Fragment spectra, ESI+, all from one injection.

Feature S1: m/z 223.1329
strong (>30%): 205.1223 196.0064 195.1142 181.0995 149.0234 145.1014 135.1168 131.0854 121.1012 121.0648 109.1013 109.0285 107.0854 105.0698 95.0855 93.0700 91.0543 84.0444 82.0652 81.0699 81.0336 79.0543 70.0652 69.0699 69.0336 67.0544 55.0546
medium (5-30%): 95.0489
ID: Precursor loses H2O to 205.1223. By mass alone: 145.1014 C11H13+, 135.1168 C10H15+, 131.0854 C10H11+, 121.1012 C9H13+, 121.0648 C8H9O+, 109.1013 C8H13+, 109.0285 C6H5O2+, 107.0854 C8H11+, 105.0698 C8H9+, 95.0855 C7H11+, 95.0489 C6H7O+, 93.0700 C7H9+, 91.0543 C7H7+, 81.0699 C6H9+, 81.0336 C5H5O+, 79.0543 C6H7+, 70.0652 C4H8N+, 69.0699 C5H9+, 69.0336 C4H5O+, 67.0544 C5H7+, 55.0546 C4H7+. Possible markers: 91.0543 (benzyl or tropylium), 70.0652 (proline immonium). Eluted at 0.1 min.

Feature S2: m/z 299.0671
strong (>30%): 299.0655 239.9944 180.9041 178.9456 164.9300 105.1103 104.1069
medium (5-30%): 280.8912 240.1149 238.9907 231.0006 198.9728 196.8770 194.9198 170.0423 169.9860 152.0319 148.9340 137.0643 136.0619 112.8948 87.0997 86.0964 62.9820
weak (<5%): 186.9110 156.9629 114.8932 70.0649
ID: Precursor loses C3H9N to 239.9944. By mass alone: 136.0619 C5H6N5+, 86.0964 C5H12N+. Possible markers: 136.0619 (protonated adenine), 86.0964 (leucine or isoleucine immonium). Eluted at 0.3 min.

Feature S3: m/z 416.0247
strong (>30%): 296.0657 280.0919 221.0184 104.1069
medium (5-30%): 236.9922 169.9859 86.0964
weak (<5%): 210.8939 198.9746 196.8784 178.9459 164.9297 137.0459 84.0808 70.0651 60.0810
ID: By mass alone: 104.1069 C5H14NO+, 86.0964 C5H12N+. Possible markers: 104.1069 (choline), 86.0964 (leucine or isoleucine immonium). Eluted at 0.3 min.

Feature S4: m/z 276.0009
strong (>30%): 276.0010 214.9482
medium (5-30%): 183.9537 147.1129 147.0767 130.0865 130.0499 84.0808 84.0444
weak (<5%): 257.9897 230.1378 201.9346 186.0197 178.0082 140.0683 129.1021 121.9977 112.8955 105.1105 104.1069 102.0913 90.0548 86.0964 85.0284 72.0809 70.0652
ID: Ion formula probably C5H13KNNaO6P+. This ion alone may not settle the call. Confidence 0.65. Eluted at 0.4 min.
Annotated peaks: 276.0010 precursor; 257.9897 C5H11KNNaO5P+; 214.9482 C3H6KNaO5P+; 183.9537 C2H5KNNaO3P+; 140.0683 C5H11NNaO2+; 130.0499 C5H8NO3+; 102.0913 C5H12NO+; 85.0284 C4H5O2+; 84.0808 C5H10N+; 84.0444 C4H6NO+; 72.0809 C4H10N+; 70.0652 C4H8N+

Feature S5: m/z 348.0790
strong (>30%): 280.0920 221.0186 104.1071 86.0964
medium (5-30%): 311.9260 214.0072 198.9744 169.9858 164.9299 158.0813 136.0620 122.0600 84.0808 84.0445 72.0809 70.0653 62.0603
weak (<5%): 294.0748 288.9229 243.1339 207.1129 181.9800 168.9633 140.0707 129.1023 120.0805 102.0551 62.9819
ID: By mass alone: 158.0813 C7H12NO3+, 136.0620 C5H6N5+, 122.0600 C7H8NO+, 104.1071 C5H14NO+, 86.0964 C5H12N+, 84.0808 C5H10N+, 84.0445 C4H6NO+, 72.0809 C4H10N+, 70.0653 C4H8N+, 62.0603 C2H8NO+. Possible markers: 136.0620 (protonated adenine), 104.1071 (choline), 86.0964 (leucine or isoleucine immonium). Eluted at 0.5 min.

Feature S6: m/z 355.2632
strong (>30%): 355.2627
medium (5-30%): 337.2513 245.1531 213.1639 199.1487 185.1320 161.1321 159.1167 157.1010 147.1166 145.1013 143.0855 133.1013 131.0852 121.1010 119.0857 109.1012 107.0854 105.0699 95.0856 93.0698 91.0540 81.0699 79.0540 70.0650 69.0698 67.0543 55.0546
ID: By mass alone: 161.1321 C12H17+, 159.1167 C12H15+, 157.1010 C12H13+, 147.1166 C11H15+, 145.1013 C11H13+, 143.0855 C11H11+, 133.1013 C10H13+, 131.0852 C10H11+, 121.1010 C9H13+, 119.0857 C9H11+, 109.1012 C8H13+, 107.0854 C8H11+, 105.0699 C8H9+, 95.0856 C7H11+, 93.0698 C7H9+, 91.0540 C7H7+, 81.0699 C6H9+, 79.0540 C6H7+, 70.0650 C4H8N+, 69.0698 C5H9+, 67.0543 C5H7+, 55.0546 C4H7+. Possible markers: 91.0540 (benzyl or tropylium), 70.0650 (proline immonium). Eluted at 0.7 min.

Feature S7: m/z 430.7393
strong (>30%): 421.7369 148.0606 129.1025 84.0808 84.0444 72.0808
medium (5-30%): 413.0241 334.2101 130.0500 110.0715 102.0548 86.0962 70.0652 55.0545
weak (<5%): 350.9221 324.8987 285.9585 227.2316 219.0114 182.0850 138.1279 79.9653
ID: By mass alone: 148.0606 C5H10NO4+, 130.0500 C5H8NO3+, 129.1025 C6H13N2O+, 110.0715 C5H8N3+, 102.0548 C4H8NO2+, 86.0962 C5H12N+, 84.0808 C5H10N+, 84.0444 C4H6NO+, 72.0808 C4H10N+, 70.0652 C4H8N+, 55.0545 C4H7+. Possible markers: 86.0962 (leucine or isoleucine immonium), 84.0808 (lysine or pipecolate immonium), 84.0444 (glutamate or glutamine fragment). Eluted at 0.8 min.

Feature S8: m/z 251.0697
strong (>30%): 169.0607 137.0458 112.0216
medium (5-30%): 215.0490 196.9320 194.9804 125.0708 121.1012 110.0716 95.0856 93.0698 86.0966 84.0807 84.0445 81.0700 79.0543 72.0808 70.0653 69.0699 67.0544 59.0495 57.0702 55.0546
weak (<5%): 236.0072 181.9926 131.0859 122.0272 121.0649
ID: Precursor loses 2 H2O to 215.0490. By mass alone: 137.0458 C5H5N4O+, 125.0708 C6H9N2O+, 110.0716 C5H8N3+, 95.0856 C7H11+, 93.0698 C7H9+, 86.0966 C5H12N+, 84.0807 C5H10N+, 84.0445 C4H6NO+, 81.0700 C6H9+, 79.0543 C6H7+, 72.0808 C4H10N+, 70.0653 C4H8N+, 69.0699 C5H9+, 67.0544 C5H7+, 59.0495 C3H7O+, 57.0702 C4H9+, 55.0546 C4H7+. Possible markers: 84.0807 (lysine or pipecolate immonium), 84.0445 (glutamate or glutamine fragment), 70.0653 (proline immonium). Eluted at 0.8 min.

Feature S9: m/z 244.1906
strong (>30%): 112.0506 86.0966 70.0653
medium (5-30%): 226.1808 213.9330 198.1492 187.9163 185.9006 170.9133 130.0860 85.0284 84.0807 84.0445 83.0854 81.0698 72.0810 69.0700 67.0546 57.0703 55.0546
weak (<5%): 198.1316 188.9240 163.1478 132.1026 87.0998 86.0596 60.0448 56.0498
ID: Composition C13H26NO3+; not identified further. Confidence 0.98. Eluted at 1.4 min.
Annotated peaks: 226.1808 C13H24NO2+; 198.1492 C11H20NO2+; 163.1478 C12H19+; 132.1026 C6H14NO2+; 130.0860 C6H12NO2+; 86.0966 C5H12N+; 86.0596 C4H8NO+; 85.0284 C4H5O2+; 84.0807 C5H10N+; 84.0445 C4H6NO+; 83.0854 C6H11+; 81.0698 C6H9+; 72.0810 C4H10N+; 70.0653 C4H8N+; 69.0700 C5H9+; 67.0546 C5H7+; 60.0448 C2H6NO+; 57.0703 C4H9+; 56.0498 C3H6N+; 55.0546 C4H7+

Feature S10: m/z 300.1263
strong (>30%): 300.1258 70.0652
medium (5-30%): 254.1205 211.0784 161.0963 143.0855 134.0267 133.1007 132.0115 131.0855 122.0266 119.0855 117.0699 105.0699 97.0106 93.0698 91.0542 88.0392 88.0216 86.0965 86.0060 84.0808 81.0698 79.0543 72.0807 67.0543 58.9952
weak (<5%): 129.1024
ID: Ion formula probably C14H22NO4S+. This ion alone may not settle the call. Confidence 0.54. Eluted at 2.4 min.
Annotated peaks: 300.1258 precursor; 254.1205 C13H20NO2S+; 211.0784 C11H15O2S+; 161.0963 C11H13O+; 143.0855 C11H11+; 134.0267 C4H8NO2S+; 133.1007 C10H13+; 132.0115 C4H6NO2S+; 131.0855 C10H11+; 122.0266 C3H8NO2S+; 119.0855 C9H11+; 117.0699 C9H9+; 105.0699 C8H9+; 97.0106 C5H5S+; 93.0698 C7H9+; 91.0542 C7H7+; 88.0392 C3H6NO2+; 88.0216 C3H6NS+; 86.0965 C5H12N+; 86.0060 C3H4NS+; 84.0808 C5H10N+; 81.0698 C6H9+; 79.0543 C6H7+; 72.0807 C4H10N+; 70.0652 C4H8N+; 67.0543 C5H7+; 58.9952 C2H3S+

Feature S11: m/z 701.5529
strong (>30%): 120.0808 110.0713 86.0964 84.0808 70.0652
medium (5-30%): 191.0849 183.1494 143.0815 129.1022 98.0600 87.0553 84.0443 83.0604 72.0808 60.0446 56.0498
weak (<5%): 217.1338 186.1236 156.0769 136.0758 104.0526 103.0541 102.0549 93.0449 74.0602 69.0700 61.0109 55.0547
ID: Ranked ion formulas (unconfirmed): C36H73N6O7+ 0.13. By mass alone: 143.0815 C6H11N2O2+, 129.1022 C6H13N2O+, 120.0808 C8H10N+, 110.0713 C5H8N3+, 98.0600 C5H8NO+, 87.0553 C3H7N2O+, 86.0964 C5H12N+, 84.0808 C5H10N+, 84.0443 C4H6NO+, 83.0604 C4H7N2+, 72.0808 C4H10N+, 70.0652 C4H8N+, 60.0446 C2H6NO+, 56.0498 C3H6N+. Possible markers: 120.0808 (phenylalanine immonium), 110.0713 (histidine immonium), 86.0964 (leucine or isoleucine immonium). Eluted at 2.4 min.

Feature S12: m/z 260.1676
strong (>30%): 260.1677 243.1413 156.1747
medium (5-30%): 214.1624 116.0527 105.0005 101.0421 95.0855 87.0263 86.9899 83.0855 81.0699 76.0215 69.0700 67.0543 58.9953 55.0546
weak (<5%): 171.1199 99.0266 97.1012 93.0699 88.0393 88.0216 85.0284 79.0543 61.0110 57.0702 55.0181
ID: Tentatively 2-nonyl-1,3-thiazolidine-4-carboxylic acid, CCCCCCCCCC1NC(C(=O)O)CS1 (C13H25NO2S, [M+H]+). Likely class: Carboxylic acids and derivatives. Confidence 0.58. Eluted at 2.7 min.
Structure candidates for C13H25NO2S [M+H]+, most likely first: 58% 2-nonyl-1,3-thiazolidine-4-carboxylic acid, CCCCCCCCCC1NC(C(=O)O)CS1; 42% other
Annotated peaks: 260.1677 precursor; 243.1413 C13H23O2S+; 214.1624 C12H24NS+; 171.1199 C10H19S+; 156.1747 C10H22N+; 116.0527 C5H10NS+; 105.0005 C3H5O2S+; 101.0421 C5H9S+; 99.0266 C5H7S+; 97.1012 C7H13+; 95.0855 C7H11+; 93.0699 C7H9+; 88.0393 C3H6NO2+; 88.0216 C3H6NS+; 87.0263 C4H7S+; 86.9899 C3H3OS+; 85.0284 C4H5O2+; 83.0855 C6H11+; 81.0699 C6H9+; 79.0543 C6H7+; 76.0215 C2H6NS+; 69.0700 C5H9+; 67.0543 C5H7+; 61.0110 C2H5S+; 58.9953 C2H3S+; 57.0702 C4H9+; 55.0546 C4H7+; 55.0181 C3H3O+

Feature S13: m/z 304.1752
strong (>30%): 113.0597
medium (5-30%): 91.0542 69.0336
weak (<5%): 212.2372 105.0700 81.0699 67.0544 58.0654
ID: Likely C=C(C)C(=O)OCCOCCOCCOC(=O)C(=C)C (C14H22O6, [M+NH4]+). Likely class: Carboxylic acids and derivatives. Confidence 0.75. Eluted at 3.0 min.
Structure candidates for C14H22O6 [M+NH4]+, most likely first: 75% C=C(C)C(=O)OCCOCCOCCOC(=O)C(=C)C; 25% other
Annotated peaks: 113.0597 C6H9O2+ (*CCOC(=O)C(=C)C); 91.0542 C7H7+; 69.0336 C4H5O+ (*C(=O)C(=C)C)

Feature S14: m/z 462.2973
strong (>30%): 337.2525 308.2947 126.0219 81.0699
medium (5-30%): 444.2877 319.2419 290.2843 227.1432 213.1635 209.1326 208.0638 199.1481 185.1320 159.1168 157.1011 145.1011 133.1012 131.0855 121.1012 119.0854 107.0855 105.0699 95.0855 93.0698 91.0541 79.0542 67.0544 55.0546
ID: A weak lead: LPE 18:1, C23H46NO7P, [M+H-H2O]+. This ion alone may not settle the call. Confidence 0.53. Eluted at 3.2 min.
Annotated peaks: 444.2877 C23H43NO5P+; 308.2947 C20H38NO+; 290.2843 C20H36N+; 227.1432 C16H19O+; 213.1635 C16H21+; 209.1326 C16H17+; 199.1481 C15H19+; 185.1320 C14H17+; 159.1168 C12H15+; 157.1011 C12H13+; 145.1011 C11H13+; 133.1012 C10H13+; 131.0855 C10H11+; 121.1012 C9H13+; 119.0854 C9H11+; 107.0855 C8H11+; 105.0699 C8H9+; 95.0855 C7H11+; 93.0698 C7H9+; 91.0541 C7H7+; 81.0699 C6H9+; 79.0542 C6H7+; 67.0544 C5H7+; 55.0546 C4H7+

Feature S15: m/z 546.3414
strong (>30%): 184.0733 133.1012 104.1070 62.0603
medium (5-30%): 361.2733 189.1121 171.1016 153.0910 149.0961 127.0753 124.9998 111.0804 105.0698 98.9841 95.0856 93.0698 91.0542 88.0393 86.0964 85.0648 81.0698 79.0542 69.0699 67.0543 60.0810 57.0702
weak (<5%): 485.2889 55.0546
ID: Ranked ion formulas (unconfirmed): C31H48NO7+ 0.50. If C31H48NO7+: fragment formulas: 485.2889 C29H41O6+, 361.2733 C23H37O3+, 189.1121 C9H17O4+, 171.1016 C9H15O3+, 153.0910 C9H13O2+, 149.0961 C10H13O+, 133.1012 C10H13+, 127.0753 C7H11O2+, 111.0804 C7H11O+, 105.0698 C8H9+, 104.1070 C5H14NO+, 95.0856 C7H11+, 93.0698 C7H9+, 91.0542 C7H7+, 88.0393 C3H6NO2+, 86.0964 C5H12N+, 85.0648 C5H9O+, 81.0698 C6H9+, 79.0542 C6H7+, 69.0699 C5H9+, 67.0543 C5H7+, 62.0603 C2H8NO+, 60.0810 C3H10N+, 57.0702 C4H9+, 55.0546 C4H7+. Eluted at 3.2 min.

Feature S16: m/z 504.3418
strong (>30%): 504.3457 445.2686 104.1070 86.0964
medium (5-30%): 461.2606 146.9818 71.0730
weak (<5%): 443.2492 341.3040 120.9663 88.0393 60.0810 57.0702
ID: A weak lead: LPC O-16:0, C24H52NO6P, [M+Na]+. Confidence 0.62. Eluted at 3.3 min.
Annotated peaks: 504.3457 precursor; 445.2686 C21H43NaO6P+; 341.3040 C21H41O3+; 146.9818 C2H5NaO4P+; 104.1070 C5H14NO+; 86.0964 C5H12N+; 60.0810 C3H10N+; 57.0702 C4H9+

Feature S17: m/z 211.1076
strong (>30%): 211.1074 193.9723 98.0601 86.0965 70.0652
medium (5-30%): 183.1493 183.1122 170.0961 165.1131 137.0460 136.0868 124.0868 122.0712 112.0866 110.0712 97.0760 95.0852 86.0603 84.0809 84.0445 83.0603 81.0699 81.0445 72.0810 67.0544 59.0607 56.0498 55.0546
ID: Composition C10H15N2O3+; not identified further. This scan alone may not settle the call. Confidence 0.96. Eluted at 3.9 min.
Structure candidates for C10H14N2O3 [M+H]+, most likely first: 14% Cyclic-Pro-hyp, O=C1C2CC(O)CN2C(=O)C2CCCN12; 5% Pelopurin A, O=C1C2CCCN2C(=O)C2(O)CCCN12; 81% other
Annotated peaks: 211.1074 precursor; 183.1122 C9H15N2O2+; 98.0601 C5H8NO+; 97.0760 C5H9N2+; 95.0852 C7H11+; 86.0965 C5H12N+; 86.0603 C4H8NO+; 84.0809 C5H10N+; 84.0445 C4H6NO+; 83.0603 C4H7N2+; 81.0699 C6H9+; 81.0445 C4H5N2+; 72.0810 C4H10N+; 70.0652 C4H8N+; 67.0544 C5H7+; 59.0607 C2H7N2+; 56.0498 C3H6N+; 55.0546 C4H7+

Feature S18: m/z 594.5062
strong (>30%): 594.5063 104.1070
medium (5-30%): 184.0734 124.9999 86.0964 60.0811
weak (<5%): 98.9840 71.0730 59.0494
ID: Probably Cer 34:0;O4, C34H69NO5, as [M+Na]+. This ion alone may not settle the call. Confidence 0.89. Eluted at 4.0 min.
Annotated peaks: 594.5063 precursor; 104.1070 C5H14NO+; 86.0964 C5H12N+; 60.0811 C3H10N+; 59.0494 C3H7O+

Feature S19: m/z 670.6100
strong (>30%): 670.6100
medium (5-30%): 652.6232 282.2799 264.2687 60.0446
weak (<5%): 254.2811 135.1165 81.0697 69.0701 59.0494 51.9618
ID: A weak lead: Cer 42:2;O2, C42H81NO3, [M+Na]+. Confidence 0.62. Eluted at 5.4 min.
Annotated peaks: 670.6100 precursor; 282.2799 C18H36NO+; 264.2687 C18H34N+; 135.1165 C10H15+; 81.0697 C6H9+; 69.0701 C5H9+; 60.0446 C2H6NO+; 59.0494 C3H7O+

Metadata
Sample origin: Mus musculus
Mass spectrometer: Q Exactive
Setting: ileum
Material: small intestine tissue
Time: 12 days post infection
Distance from anus: 10 cm
Method: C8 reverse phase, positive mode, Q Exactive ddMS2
Treatment: Trypanosoma cruzi infection
Health: Chagas disease
Study: Mice GIMap Small-Intestine Positive
